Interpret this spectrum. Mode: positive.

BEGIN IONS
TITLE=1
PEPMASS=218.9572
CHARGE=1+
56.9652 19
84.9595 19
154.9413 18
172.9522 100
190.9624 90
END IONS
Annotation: Likely inorganic or metal-containing ion. (p = 0.65). Eluted at 261 s. Energy setting: 40.

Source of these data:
Organism: Canis lupus familiaris
Instrument: Thermo Q Exactive Orbitrap
Material: serum
This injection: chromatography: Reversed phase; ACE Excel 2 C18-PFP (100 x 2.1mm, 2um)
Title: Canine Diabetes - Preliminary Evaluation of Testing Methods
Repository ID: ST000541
